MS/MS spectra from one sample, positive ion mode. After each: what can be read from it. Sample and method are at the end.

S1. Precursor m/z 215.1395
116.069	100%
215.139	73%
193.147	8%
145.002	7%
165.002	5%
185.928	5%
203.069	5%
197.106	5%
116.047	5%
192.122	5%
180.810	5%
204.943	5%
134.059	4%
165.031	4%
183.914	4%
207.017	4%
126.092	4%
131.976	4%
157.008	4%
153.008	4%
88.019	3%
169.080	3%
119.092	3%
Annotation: Composition C10H19N2O3+; not identified further. This scan alone may not settle the call. Eluted at 0.5 min.

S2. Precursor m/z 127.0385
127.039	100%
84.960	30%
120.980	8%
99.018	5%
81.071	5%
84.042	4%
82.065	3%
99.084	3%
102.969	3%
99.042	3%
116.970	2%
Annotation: Tentative composition C6H7O3+. This scan alone may not settle the call. Eluted at 0.7 min.

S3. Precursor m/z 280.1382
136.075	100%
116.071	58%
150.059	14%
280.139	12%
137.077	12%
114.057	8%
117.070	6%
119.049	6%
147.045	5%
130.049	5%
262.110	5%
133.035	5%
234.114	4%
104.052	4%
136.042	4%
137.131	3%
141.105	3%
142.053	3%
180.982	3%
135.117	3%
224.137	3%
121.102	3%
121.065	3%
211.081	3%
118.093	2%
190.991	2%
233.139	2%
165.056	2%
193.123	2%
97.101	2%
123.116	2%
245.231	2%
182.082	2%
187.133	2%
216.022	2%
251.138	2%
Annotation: By mass alone: 117.070 C9H9+, 116.071 C5H10NO2+. Ranked ion formulas (unconfirmed): C11H22NO7+ 0.46. Eluted at 0.7 min.

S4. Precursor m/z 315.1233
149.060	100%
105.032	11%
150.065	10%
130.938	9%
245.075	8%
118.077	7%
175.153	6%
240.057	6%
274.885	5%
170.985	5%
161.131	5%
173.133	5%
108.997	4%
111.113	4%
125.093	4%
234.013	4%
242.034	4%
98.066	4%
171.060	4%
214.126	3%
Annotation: [M+H]+ of C18H18O5, probably Diethylene glycol dibenzoate, O=C(OCCOCCOC(=O)c1ccccc1)c1ccccc1. This scan alone may not settle the call. Eluted at 0.7 min.
Annotated peaks: 149.060 = C9H9O2+
Structure candidates for C18H18O5 [M+H]+, most likely first: Diethylene glycol dibenzoate, O=C(OCCOCCOC(=O)c1ccccc1)c1ccccc1 (87%); none of these (13%)

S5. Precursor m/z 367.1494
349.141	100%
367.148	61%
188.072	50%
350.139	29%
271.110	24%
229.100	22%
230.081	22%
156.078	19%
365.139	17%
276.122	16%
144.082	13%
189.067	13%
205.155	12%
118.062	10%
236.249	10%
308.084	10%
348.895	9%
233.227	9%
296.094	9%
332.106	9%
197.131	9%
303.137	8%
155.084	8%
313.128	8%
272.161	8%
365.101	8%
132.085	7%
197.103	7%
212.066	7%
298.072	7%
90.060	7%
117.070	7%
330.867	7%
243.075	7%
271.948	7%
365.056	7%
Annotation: [M+H]+ of C17H22N2O7, probably 1-beta-D-Glucopyranosyl-L-tryptophan, NC(Cc1cn(C2OC(CO)C(O)C(O)C2O)c2ccccc12)C(=O)O. This scan alone may not settle the call. Eluted at 0.9 min.
Annotated peaks: 117.070 = C9H9+; 189.067 = C10H9N2O2+; 230.081 = C13H12NO3+; 276.122 = C15H18NO4+ loss of C2H5NO3; 313.128 = C15H21O7+ loss of C2H2N2; 349.141 = C17H21N2O6+ loss of H2O; 367.148 = C17H23N2O7+ precursor
Structure candidates for C17H22N2O7 [M+H]+, most likely first: 1-beta-D-Glucopyranosyl-L-tryptophan, NC(Cc1cn(C2OC(CO)C(O)C(O)C2O)c2ccccc12)C(=O)O (73%); none of these (27%)

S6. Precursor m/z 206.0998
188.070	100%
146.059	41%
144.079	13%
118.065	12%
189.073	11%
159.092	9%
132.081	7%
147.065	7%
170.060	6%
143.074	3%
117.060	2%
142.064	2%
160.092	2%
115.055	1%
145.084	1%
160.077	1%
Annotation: By mass alone: 132.081 C9H10N+, 118.065 C8H8N+. Eluted at 0.9 min.

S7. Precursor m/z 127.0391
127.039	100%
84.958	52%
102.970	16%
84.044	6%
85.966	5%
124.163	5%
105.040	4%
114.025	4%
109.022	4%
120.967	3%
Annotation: Tentative composition C6H7O3+. This scan alone may not settle the call. Eluted at 1.3 min.

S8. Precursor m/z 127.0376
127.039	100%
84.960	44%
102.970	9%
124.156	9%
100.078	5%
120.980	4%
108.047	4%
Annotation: Reads as inorganic or metal-containing ion. Eluted at 1.4 min.

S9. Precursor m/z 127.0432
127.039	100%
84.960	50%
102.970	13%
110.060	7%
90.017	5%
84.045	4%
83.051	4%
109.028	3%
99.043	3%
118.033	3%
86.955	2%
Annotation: Reads as inorganic or metal-containing ion. Eluted at 1.5 min.

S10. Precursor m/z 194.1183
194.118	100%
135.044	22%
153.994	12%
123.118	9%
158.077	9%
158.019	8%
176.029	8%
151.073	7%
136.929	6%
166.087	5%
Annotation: Tentative composition C11H16NO2+. This scan alone may not settle the call. Eluted at 1.5 min.

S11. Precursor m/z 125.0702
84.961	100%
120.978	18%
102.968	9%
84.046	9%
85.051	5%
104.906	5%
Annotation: Tentative composition C6H9N2O+. The call may need more than this one scan. Some main peaks are unassigned, so the spectrum may be mixed. Eluted at 1.6 min.

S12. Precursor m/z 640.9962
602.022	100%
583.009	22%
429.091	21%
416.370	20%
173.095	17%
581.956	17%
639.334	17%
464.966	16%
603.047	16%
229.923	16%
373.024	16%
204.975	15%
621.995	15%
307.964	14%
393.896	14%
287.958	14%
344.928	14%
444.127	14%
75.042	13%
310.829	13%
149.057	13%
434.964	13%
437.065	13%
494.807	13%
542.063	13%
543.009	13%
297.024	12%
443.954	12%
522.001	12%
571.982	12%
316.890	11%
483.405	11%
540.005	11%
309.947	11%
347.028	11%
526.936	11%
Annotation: Mass differences fit C6H8O6 to 464.966, C12H20O10 to 316.890. Eluted at 1.7 min.

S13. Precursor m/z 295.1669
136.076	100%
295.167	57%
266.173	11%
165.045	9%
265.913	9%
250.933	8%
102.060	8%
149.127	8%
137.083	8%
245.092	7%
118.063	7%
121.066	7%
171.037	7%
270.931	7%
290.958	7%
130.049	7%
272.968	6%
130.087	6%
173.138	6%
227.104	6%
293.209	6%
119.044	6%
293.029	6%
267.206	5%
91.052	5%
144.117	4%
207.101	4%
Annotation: By mass alone: 130.087 C6H12NO2+. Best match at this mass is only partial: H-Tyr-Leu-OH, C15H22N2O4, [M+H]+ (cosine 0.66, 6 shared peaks). Eluted at 1.9 min.

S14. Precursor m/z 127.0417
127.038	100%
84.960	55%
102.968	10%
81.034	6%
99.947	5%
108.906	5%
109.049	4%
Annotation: Reads as inorganic or metal-containing ion. Eluted at 2.0 min.

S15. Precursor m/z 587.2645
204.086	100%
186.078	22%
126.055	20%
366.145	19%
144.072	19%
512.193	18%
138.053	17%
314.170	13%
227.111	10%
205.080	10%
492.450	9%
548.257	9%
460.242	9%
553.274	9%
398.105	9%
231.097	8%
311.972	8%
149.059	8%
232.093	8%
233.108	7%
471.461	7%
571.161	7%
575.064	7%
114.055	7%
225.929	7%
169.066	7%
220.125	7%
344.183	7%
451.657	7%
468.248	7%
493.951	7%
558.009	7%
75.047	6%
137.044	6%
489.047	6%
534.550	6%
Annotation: Tentative composition C23H43N2O15+. Eluted at 2.0 min.
Annotated peaks: 114.055 = C5H8NO2+; 126.055 = C6H8NO2+; 137.044 = C4H9O5+; 186.078 = C11H10N2O+•; 204.086 = C8H14NO5+; 227.111 = C8H19O7+; 231.097 = C9H15N2O5+; 233.108 = C16H13N2+; 548.257 = C21H42NO15+ loss of C2HN
Structure candidates for C23H42N2O15 [M+H]+, most likely first: CC(=O)NC1C(OC2C(CO)OC(OC3C(O)C(C)OC(OCCCN)C3O)C(O)C2O)OC(CO)C(O)C1O (40%); CC(=O)NC1C(OC2C(O)C(CO)OC(OCCCN)C2OC2OC(C)C(O)C(O)C2O)OC(CO)C(O)C1O (10%); none of these (50%)

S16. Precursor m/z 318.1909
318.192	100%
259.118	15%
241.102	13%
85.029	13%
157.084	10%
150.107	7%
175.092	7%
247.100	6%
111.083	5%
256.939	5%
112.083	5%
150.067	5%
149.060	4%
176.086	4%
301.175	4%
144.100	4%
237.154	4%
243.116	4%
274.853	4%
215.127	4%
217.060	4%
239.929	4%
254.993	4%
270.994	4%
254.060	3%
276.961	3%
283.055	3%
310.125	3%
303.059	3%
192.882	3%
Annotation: Tentative composition C15H28NO6+. Eluted at 2.1 min.

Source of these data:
Organism: Homo sapiens
Acquired on: impact
Sample: extract: ethanol-water (9:1); material: feces; clinical group: healthy; time: day 0; method: C18 reverse phase, ESI positive, Maxis Impact HD
Study: Malawi Legume Study
Tags: Stool, metabolomics
